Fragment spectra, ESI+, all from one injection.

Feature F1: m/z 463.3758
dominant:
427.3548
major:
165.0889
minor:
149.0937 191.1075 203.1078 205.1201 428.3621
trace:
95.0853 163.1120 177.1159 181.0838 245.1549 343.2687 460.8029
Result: Composition C29H51O4+; not identified further. A better scan would help confirm this. Confidence 0.95. Retention 7.4 min.
Peaks:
  428.3621 C29H48O2+•
  427.3548 C29H47O2+ loss of 2 H2O
  205.1201 C13H17O2+
  181.0838 C10H13O3+
  165.0889 C10H13O2+
  95.0853 C7H11+

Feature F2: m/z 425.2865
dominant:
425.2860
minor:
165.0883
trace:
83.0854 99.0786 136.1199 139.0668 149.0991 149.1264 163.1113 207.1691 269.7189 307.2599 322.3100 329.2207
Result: Ion formula probably C22H42NaO6+. A better scan would help confirm this. Retention 7.5 min.

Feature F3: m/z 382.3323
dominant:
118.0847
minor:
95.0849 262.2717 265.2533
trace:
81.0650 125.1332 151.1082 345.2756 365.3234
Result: A weak lead: FA 18:1 amide of valine, C23H43NO3, [M+H]+. A better scan would help confirm this. Confidence 0.62. Retention 7.5 min.
Peaks:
  118.0847 C5H12NO2+
  95.0849 C7H11+

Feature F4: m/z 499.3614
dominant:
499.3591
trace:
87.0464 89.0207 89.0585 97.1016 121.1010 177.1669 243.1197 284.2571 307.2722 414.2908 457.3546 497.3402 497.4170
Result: Composition C26H52NaO7+; not identified further. Another ion of the same compound would help confirm this. Retention 7.6 min.

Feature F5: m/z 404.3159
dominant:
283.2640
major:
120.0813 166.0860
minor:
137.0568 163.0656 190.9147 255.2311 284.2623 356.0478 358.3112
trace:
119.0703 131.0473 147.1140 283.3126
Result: Composition C25H42NO3+; not identified further. A better scan would help confirm this. Retention 7.5 min.

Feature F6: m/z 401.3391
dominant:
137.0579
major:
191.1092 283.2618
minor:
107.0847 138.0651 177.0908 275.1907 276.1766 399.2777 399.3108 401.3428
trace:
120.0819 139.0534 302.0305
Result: C27H45O2+; most likely C27H44O2 as [M+H]+. No structure assigned. A better scan would help confirm this. Confidence 0.74. Retention 7.6 min.
Peaks:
  401.3428 C27H45O2+ precursor
  283.2618 C18H35O2+
  177.0908 C11H13O2+
  139.0534 C11H7+
  137.0579 C8H9O2+
  107.0847 C8H11+
Possible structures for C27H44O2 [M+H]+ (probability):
  CC(C)=CCCC(C)CCCC(C)CCCC1(C)CCc2cc(O)cc(C)c2O1 0.04
  CC(=CCCC1(C)CCc2cc(O)cc(C)c2O1)CCCC(C)CCCC(C)C 0.03
  CC(=CCCC(C)CCCC1(C)CCc2cc(O)cc(C)c2O1)CCCC(C)C 0.03
  something else 0.90

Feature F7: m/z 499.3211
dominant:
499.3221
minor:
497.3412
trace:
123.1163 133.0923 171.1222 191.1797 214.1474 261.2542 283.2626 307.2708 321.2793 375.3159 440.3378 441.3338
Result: Low-mass fragments fit 171.1222 C7H15N4O+, 123.1163 C9H15+. Formula: undetermined. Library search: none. Retention 7.4 min.

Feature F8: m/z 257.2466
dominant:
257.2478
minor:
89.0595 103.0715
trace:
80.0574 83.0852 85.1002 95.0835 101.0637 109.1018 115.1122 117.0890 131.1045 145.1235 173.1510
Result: Low-mass fragments fit 89.0595 C4H9O2+, 85.1002 C6H13+, 83.0852 C6H11+. Possible markers: 89.0595 (polyethylene glycol unit). Formula: undetermined. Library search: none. Retention 7.6 min.

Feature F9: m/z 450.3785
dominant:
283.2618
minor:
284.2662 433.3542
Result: Composition C24H52NO6+; not identified further. Much of the strong signal is not assigned to this ion. Retention 7.6 min.

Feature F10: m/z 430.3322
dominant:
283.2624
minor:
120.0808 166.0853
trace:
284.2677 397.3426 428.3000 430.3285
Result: Ion formula probably C27H44NO3+. Likely class: Carboxylic acids and derivatives. Confidence 0.68. Retention 7.7 min.
Peaks:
  430.3285 C27H44NO3+ precursor
  283.2624 C18H35O2+
  166.0853 C9H12NO2+
  120.0808 C8H10N+

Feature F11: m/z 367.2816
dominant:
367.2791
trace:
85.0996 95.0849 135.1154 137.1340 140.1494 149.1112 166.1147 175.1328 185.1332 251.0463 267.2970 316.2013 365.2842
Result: Ion formula probably C20H40NaO4+. A better scan would help confirm this. Retention 7.7 min.

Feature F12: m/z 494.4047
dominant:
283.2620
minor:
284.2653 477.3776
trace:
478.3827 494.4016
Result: Composition C26H56NO7+; not identified further. Much of the strong signal is not assigned to this ion. Retention 7.6 min.

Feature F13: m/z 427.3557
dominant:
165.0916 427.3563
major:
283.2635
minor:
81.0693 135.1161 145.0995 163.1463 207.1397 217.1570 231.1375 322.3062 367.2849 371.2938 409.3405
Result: Composition C29H47O2+; not identified further. A better scan would help confirm this. Retention 7.4 min.

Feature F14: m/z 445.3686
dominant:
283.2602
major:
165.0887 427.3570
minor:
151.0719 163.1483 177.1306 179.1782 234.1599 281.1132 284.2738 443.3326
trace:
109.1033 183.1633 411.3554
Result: Composition C29H49O3+; not identified further. A better scan would help confirm this. Retention 7.5 min.

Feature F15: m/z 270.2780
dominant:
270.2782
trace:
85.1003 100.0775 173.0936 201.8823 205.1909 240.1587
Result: Ion formula probably C17H36NO+. A better scan would help confirm this. Retention 7.6 min.

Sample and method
Organism or sample type: Homo sapiens
MS platform: maXis
Preparation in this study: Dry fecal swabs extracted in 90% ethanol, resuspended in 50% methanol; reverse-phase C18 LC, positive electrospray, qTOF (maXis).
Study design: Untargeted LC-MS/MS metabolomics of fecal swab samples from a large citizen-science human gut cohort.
Material: feces
Extract: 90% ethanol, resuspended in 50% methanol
Clinical group: healthy
Project: AmericanGut3K dataset
Keywords: Fecal
